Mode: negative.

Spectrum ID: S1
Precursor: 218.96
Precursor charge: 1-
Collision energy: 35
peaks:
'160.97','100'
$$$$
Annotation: Ion formula probably C8H5Cl2O3-. It comes off at 2733 s.

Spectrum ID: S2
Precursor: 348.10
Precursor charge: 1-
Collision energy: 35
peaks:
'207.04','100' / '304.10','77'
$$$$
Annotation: [M-H]- of C16H19N3O4S; a weak lead is Ampicillin, CC1(C)SC2C(NC(=O)C(N)c3ccccc3)C(=O)N2C1C(=O)O or something close to it. A better scan would help confirm this. (p = 0.56). It comes off at 2735 s.
Structure candidates for C16H19N3O4S [M-H]-, most likely first: 0.56 Ampicillin, CC1(C)SC2C(NC(=O)C(N)c3ccccc3)C(=O)N2C1C(=O)O | 0.06 CC1(C)SC2CN(NC(=O)Cc3ccccc3)C(=O)N2C1C(=O)O | 0.06 Penicillin T, CC1(C)SC2C(NC(=O)Cc3ccc(N)cc3)C(=O)N2C1C(=O)O | 0.04 cephradine, CC1=C(C(=O)O)N2C(=O)C(NC(=O)C(N)C3=CCC=CC3)C2SC1 | 0.28 none of these

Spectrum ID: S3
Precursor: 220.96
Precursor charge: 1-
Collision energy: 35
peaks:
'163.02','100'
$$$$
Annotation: Composition C8H5Cl2O3-; not identified further. What was isolated is the M+2 isotope of that ion. It comes off at 2736 s.

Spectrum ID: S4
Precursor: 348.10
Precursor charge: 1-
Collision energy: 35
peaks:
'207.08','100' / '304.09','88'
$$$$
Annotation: [M-H]- of C16H19N3O4S; a weak lead is Ampicillin, CC1(C)SC2C(NC(=O)C(N)c3ccccc3)C(=O)N2C1C(=O)O or something close to it. A better scan would help confirm this. (p = 0.56). It comes off at 2734 s.
Structure candidates for C16H19N3O4S [M-H]-, most likely first: 0.56 Ampicillin, CC1(C)SC2C(NC(=O)C(N)c3ccccc3)C(=O)N2C1C(=O)O | 0.06 CC1(C)SC2CN(NC(=O)Cc3ccccc3)C(=O)N2C1C(=O)O | 0.06 Penicillin T, CC1(C)SC2C(NC(=O)Cc3ccc(N)cc3)C(=O)N2C1C(=O)O | 0.04 cephradine, CC1=C(C(=O)O)N2C(=O)C(NC(=O)C(N)C3=CCC=CC3)C2SC1 | 0.28 none of these

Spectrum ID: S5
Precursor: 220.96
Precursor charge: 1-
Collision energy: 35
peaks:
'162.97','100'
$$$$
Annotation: Ion formula probably C8H5Cl2O3-. What was isolated is the M+2 isotope of that ion. It comes off at 2734 s.

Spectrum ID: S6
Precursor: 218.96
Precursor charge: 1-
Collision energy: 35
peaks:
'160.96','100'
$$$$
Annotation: [M-H]- of C8H6Cl2O3; a weak lead is 2,4-Dichlorophenoxyacetic acid, O=C(O)COc1ccc(Cl)cc1Cl or something close to it. Class: Benzene and substituted derivatives. (p = 0.66). It comes off at 2735 s.
Structure candidates for C8H6Cl2O3 [M-H]-, most likely first: 0.33 2,4-Dichlorophenoxyacetic acid, O=C(O)COc1ccc(Cl)cc1Cl | 0.04 3,4-dichlorophenoxyacetic acid, O=C(O)COc1ccc(Cl)c(Cl)c1 | 0.63 none of these

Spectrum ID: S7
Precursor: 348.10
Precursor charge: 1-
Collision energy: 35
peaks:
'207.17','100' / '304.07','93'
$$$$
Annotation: Ion formula probably C16H18N3O4S-. A better scan would help confirm this. It comes off at 2732 s.

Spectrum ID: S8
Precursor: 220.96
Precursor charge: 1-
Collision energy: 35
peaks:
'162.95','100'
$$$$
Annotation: Composition C8H5Cl2O3-; not identified further. What was isolated is the M+2 isotope of that ion. It comes off at 2732 s.

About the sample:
Listed for the study as a whole: Jatropha curcas, blank sample
MS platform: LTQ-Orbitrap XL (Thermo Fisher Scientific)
Sample: tissue: fruit; organism: Jatropha curcas; isolate: KDRI2022_SE15_JC0004; dev stage: stage 4
Dataset: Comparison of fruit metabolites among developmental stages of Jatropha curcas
